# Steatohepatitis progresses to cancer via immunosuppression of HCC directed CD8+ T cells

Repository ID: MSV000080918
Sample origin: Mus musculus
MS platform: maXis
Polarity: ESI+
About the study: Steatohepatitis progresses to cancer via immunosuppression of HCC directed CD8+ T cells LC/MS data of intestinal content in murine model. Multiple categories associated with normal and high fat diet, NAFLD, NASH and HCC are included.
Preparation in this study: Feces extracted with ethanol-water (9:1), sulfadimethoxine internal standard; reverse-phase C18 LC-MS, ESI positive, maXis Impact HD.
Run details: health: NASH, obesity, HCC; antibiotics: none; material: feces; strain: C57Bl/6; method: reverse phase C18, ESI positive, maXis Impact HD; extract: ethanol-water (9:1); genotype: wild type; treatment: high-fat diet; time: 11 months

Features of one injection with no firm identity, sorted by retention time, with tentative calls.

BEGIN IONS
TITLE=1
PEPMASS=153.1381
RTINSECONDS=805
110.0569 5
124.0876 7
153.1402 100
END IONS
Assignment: Ion formula probably C9H17N2+. This scan alone may not settle the call.

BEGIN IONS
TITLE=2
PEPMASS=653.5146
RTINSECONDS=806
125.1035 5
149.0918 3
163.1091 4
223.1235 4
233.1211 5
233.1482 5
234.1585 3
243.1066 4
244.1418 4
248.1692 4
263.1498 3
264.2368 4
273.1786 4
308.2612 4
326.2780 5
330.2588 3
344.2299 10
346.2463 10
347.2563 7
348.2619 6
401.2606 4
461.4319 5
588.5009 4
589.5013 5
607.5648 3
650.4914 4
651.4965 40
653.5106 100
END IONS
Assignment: Losses from the precursor: CH2O2 + H2O to 589.5013. By mass alone: 149.0918 C5H13N2O3+.

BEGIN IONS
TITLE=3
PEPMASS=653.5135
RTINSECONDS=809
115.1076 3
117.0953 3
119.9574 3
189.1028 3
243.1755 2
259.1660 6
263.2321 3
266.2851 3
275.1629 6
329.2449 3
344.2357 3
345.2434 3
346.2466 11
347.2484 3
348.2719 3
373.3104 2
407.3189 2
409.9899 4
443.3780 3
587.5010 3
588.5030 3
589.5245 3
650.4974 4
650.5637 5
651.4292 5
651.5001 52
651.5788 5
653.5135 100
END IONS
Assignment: Ion formula probably C40H70NaO5+. Another ion of the same compound would help confirm this.

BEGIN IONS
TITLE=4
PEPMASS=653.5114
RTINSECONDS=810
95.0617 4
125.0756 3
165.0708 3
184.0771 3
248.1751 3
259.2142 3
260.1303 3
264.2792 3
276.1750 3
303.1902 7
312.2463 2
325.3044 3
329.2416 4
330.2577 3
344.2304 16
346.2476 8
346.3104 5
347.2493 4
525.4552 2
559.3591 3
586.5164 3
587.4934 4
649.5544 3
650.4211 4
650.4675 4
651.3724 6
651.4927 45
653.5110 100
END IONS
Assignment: Ion formula probably C40H70NaO5+. Another ion of the same compound would help confirm this.

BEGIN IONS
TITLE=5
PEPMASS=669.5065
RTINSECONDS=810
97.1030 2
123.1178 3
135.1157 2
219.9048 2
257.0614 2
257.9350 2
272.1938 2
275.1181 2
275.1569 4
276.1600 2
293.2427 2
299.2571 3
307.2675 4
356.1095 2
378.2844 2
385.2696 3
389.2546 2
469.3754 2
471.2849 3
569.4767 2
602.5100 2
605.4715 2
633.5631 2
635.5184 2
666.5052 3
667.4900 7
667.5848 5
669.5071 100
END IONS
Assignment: Losses from the precursor: H2S to 635.5184.

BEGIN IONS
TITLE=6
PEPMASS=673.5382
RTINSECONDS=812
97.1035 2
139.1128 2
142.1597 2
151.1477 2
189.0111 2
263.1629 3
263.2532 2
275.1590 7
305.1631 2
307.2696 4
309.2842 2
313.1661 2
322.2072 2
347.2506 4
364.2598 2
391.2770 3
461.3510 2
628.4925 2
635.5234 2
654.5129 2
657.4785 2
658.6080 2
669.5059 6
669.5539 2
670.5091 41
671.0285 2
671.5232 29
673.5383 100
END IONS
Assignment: Ion formula probably C42H73O6+. This scan alone may not settle the call.

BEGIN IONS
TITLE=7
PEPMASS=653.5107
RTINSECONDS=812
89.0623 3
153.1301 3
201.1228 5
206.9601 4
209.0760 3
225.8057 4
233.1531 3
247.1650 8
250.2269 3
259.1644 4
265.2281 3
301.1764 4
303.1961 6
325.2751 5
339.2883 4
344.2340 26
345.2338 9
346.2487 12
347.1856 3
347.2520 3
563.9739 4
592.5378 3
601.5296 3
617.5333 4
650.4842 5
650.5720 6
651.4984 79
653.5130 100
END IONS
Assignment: Ion formula probably C40H70NaO5+. Another ion of the same compound would help confirm this.

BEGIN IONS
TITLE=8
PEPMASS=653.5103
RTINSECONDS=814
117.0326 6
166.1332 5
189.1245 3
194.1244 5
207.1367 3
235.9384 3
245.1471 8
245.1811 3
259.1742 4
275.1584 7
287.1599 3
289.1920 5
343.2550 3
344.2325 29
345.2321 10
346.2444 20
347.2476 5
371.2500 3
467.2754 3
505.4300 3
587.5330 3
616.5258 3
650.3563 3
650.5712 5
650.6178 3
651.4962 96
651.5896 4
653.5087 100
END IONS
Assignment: Ion formula probably C40H70NaO5+. Another ion of the same compound would help confirm this.

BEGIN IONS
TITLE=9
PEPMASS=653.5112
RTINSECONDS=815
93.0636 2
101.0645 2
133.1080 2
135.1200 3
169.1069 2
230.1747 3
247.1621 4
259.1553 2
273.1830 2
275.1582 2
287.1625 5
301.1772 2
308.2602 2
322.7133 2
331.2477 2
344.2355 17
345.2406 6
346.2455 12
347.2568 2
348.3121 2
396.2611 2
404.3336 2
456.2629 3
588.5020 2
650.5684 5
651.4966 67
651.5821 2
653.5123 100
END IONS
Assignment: Ion formula probably C40H70NaO5+.

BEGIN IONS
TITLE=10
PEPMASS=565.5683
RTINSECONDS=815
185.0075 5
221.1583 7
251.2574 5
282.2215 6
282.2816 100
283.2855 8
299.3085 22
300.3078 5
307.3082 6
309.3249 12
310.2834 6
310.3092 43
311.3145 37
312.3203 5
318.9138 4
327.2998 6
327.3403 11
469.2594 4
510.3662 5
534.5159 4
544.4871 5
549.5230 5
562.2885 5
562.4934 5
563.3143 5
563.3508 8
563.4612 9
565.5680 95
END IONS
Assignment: Composition C36H73N2O2+; not identified further. This scan alone may not settle the call.

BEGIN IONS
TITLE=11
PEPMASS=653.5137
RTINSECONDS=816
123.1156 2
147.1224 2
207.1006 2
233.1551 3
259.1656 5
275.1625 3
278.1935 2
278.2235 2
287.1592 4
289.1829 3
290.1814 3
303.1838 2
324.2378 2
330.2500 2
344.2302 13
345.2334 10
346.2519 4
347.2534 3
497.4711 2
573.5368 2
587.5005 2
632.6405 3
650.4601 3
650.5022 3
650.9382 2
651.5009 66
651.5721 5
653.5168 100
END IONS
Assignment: Tentative formulas, best first: C34H73N2O7S+, score 0.09.

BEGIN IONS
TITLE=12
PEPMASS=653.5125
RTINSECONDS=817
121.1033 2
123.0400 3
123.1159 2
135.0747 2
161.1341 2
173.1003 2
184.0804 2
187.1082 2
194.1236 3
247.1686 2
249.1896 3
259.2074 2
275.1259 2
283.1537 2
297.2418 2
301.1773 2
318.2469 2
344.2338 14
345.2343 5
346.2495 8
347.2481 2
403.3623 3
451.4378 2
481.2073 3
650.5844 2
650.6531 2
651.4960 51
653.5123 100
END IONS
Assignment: Ion formula probably C40H70NaO5+. Another ion of the same compound would help confirm this.

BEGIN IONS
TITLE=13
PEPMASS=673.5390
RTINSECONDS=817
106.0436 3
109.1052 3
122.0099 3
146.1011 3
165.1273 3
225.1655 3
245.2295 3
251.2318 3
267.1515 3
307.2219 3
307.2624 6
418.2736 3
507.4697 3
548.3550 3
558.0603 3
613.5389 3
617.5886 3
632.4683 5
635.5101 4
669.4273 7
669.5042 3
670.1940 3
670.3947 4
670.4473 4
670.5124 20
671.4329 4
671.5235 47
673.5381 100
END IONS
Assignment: Ion formula probably C42H73O6+. This scan alone may not settle the call.

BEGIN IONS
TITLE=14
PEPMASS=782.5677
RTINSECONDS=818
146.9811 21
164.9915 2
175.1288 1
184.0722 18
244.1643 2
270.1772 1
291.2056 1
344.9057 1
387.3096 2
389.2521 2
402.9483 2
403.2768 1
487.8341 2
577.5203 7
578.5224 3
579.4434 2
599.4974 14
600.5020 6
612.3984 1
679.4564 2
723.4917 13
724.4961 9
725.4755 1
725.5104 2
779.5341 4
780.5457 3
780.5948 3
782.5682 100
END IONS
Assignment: Ion formula probably C42H82NNaO8P+. Likely class: Glycerophospholipids. This scan alone may not settle the call. (p = 0.71).
Fragment ions: 782.5682 = precursor | 725.5104 = C39H75NaO8P+ (C3H7N lost) | 723.4917 = C39H73NaO8P+ (C3H9N lost) | 612.3984 = C31H60NNaO7P+ | 577.5203 = C37H69O4+ | 387.3096 = C22H43O5+ | 164.9915 = C2H7NaO5P+ | 146.9811 = C2H5NaO4P+

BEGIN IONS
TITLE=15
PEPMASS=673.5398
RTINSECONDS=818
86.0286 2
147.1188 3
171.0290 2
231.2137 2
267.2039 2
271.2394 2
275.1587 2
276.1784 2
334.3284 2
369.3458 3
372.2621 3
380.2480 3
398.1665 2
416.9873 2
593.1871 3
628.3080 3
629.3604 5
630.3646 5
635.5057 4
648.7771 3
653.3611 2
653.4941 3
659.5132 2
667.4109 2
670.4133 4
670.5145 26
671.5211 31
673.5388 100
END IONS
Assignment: Ion formula probably C42H73O6+. This scan alone may not settle the call.

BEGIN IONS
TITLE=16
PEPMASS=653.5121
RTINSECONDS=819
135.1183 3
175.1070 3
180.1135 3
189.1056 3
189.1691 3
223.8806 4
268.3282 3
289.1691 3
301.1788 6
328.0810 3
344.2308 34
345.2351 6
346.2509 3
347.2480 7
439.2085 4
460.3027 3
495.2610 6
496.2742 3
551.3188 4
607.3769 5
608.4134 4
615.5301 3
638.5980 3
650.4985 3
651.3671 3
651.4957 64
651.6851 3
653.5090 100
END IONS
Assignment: Ion formula probably C40H70NaO5+. Another ion of the same compound would help confirm this.

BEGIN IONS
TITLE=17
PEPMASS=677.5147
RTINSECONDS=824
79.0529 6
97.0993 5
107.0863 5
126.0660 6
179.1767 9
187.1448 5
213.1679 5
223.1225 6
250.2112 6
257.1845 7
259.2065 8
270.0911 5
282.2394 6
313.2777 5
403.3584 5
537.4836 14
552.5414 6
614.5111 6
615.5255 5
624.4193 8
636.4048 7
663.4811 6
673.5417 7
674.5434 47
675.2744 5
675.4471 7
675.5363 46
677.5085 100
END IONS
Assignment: By mass alone: 126.0660 C5H8N3O+, 107.0863 C8H11+.

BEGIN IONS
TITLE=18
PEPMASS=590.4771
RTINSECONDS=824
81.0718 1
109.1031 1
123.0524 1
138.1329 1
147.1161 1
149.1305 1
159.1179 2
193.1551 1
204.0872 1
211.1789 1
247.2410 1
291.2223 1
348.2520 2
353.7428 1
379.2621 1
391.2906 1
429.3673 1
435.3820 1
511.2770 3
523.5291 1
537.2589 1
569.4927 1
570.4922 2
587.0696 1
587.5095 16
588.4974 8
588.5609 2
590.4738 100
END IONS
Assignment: Ion formula probably C34H65NNaO5+. This scan alone may not settle the call.

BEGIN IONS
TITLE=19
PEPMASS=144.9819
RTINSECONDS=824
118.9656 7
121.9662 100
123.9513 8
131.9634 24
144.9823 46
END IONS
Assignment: Ion formula probably C2H7ClO3P+. Much of the strong signal is not assigned to this ion.
